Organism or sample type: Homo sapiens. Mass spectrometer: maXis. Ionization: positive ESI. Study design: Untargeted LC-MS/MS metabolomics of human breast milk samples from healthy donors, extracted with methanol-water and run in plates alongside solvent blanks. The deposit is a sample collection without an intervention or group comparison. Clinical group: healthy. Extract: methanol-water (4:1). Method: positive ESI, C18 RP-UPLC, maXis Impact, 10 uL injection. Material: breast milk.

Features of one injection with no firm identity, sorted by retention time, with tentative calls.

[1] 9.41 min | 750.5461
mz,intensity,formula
123.1181,14,C9H15+
137.1102,15,
145.1082,14,
184.0728,56,C9H12O4+•
203.1814,18,
361.2746,100,C23H37O3+
362.2866,24,C26H36N+
387.2877,50,
388.2953,20,
606.5544,21,
Assignment: Composition C43H77NO7P+; not identified further. Likely class: Glycerophospholipids. This scan alone may not settle the call. Confidence 0.92.

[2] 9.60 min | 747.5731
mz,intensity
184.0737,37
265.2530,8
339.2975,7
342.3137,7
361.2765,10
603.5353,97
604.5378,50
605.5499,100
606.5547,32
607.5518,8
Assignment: Best ion formula, uncertain: C41H81NO8P+. What was isolated is the M+1 isotope of that ion. Confidence 0.73.

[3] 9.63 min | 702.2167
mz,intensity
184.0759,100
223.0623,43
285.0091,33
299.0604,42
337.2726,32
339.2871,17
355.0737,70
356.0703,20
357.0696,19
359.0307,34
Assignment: Likely siloxane background ion. Confidence 0.95.

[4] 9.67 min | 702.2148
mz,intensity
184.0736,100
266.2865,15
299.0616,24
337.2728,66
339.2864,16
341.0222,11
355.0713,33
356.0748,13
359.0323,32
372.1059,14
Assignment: Likely siloxane background ion. Confidence 0.95.

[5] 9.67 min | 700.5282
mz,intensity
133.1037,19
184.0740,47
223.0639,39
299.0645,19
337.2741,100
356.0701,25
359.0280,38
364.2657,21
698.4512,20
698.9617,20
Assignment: Best ion formula, uncertain: C39H75NO7P+.

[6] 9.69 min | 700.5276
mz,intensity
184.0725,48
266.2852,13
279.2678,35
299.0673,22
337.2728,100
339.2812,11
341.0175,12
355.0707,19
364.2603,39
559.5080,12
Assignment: Composition C39H75NO7P+; not identified further.

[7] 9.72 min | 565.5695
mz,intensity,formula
281.2972,15,C18H37N2+
282.2813,75,C18H36NO+
283.2826,23,
284.2833,3,
295.9641,4,
299.3071,14,C18H39N2O+
309.3275,18,C20H41N2+
310.3123,100,C20H40NO+
311.3122,27,
327.3395,9,C20H43N2O+
Assignment: Likely N-[2-(hexadecanoylamino)ethyl]octadecanamide, CCCCCCCCCCCCCCCCCC(=O)NCCNC(=O)CCCCCCCCCCCCCCC or a close isomer (C36H72N2O2, [M+H]+). Likely class: Fatty Acyls. Confidence 0.73.
Structure candidates for C36H72N2O2 [M+H]+, most likely first: N-[2-(hexadecanoylamino)ethyl]octadecanamide, CCCCCCCCCCCCCCCCCC(=O)NCCNC(=O)CCCCCCCCCCCCCCC: 0.73 | something else: 0.27

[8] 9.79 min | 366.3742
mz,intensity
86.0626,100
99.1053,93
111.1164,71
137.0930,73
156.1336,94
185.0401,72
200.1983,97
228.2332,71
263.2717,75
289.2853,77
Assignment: Composition C24H48NO+; not identified further. This scan alone may not settle the call.

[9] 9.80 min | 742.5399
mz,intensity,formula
95.0845,8,
123.1171,11,C9H15+
184.0723,23,
263.2382,13,C18H31O+
265.2614,7,
601.5212,80,C39H69O4+
602.5226,30,
603.5378,100,C39H71O4+
604.5406,28,
605.5594,27,
Assignment: Composition C41H77NO8P+; not identified further. Likely class: Glycerophospholipids. This scan alone may not settle the call. Confidence 0.97.

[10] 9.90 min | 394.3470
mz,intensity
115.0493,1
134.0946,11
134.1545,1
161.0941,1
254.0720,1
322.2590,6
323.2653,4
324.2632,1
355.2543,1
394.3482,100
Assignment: Composition C28H44N+; not identified further. This scan alone may not settle the call.

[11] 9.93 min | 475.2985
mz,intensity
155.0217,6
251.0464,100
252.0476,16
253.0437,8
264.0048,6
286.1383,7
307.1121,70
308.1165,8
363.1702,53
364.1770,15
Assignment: Composition C28H44O4P+; not identified further. This scan alone may not settle the call.

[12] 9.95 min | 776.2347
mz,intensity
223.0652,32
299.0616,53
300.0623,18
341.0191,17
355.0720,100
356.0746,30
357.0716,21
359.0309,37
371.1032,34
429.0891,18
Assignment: Likely siloxane background ion. Confidence 0.95.

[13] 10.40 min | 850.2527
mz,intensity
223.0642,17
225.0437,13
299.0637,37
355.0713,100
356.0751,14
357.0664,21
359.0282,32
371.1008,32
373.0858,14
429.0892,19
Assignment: Likely siloxane background ion. Confidence 0.95.

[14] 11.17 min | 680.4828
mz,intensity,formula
439.2035,38,C26H32O4P+
440.2061,12,
495.2658,100,C30H40O4P+
496.2672,39,
551.3305,84,C34H48O4P+
552.3339,28,
607.3940,61,C38H56O4P+
608.3943,22,
663.4540,45,C42H64O4P+
664.4688,16,
Assignment: [M+NH4]+ of C42H63O4P, probably Tris(2,4-di-tert-butylphenyl)phosphate, CC(C)(C)c1ccc(OP(=O)(Oc2ccc(C(C)(C)C)cc2C(C)(C)C)Oc2ccc(C(C)(C)C)cc2C(C)(C)C)c(C(C)(C)C)c1. Likely class: Organic phosphoric acids and derivatives. Confidence 0.80.
Structure candidates for C42H63O4P [M+NH4]+, most likely first: Tris(2,4-di-tert-butylphenyl)phosphate, CC(C)(C)c1ccc(OP(=O)(Oc2ccc(C(C)(C)C)cc2C(C)(C)C)Oc2ccc(C(C)(C)C)cc2C(C)(C)C)c(C(C)(C)C)c1: 0.80 | something else: 0.20

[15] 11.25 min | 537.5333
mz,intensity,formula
174.9943,3,
186.0146,3,
219.0384,2,
281.2958,26,C18H37N2+
282.2793,100,C18H36NO+
283.2833,30,
299.3059,29,C18H39N2O+
300.3047,3,
310.3086,6,
343.1925,3,
Assignment: [M+H]+ of C34H68N2O2; a weak lead is N-[2-(hexadecanoylamino)ethyl]hexadecanamide, CCCCCCCCCCCCCCCC(=O)NCCNC(=O)CCCCCCCCCCCCCCC or something close to it. Likely class: Fatty Acyls. Confidence 0.68.
Structure candidates for C34H68N2O2 [M+H]+, most likely first: N-[2-(hexadecanoylamino)ethyl]hexadecanamide, CCCCCCCCCCCCCCCC(=O)NCCNC(=O)CCCCCCCCCCCCCCC: 0.68 | something else: 0.32

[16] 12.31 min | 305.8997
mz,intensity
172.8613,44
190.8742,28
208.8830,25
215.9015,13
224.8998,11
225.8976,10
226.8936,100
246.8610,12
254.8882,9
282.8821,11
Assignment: Likely inorganic or metal-containing ion. Confidence 0.80.

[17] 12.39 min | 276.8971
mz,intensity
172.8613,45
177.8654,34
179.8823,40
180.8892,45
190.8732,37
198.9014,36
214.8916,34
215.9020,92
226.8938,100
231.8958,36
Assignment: Likely inorganic or metal-containing ion. Confidence 0.80.

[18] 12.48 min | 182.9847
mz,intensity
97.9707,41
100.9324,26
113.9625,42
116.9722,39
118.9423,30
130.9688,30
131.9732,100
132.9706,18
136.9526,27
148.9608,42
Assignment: Likely inorganic or metal-containing ion. Confidence 0.80.
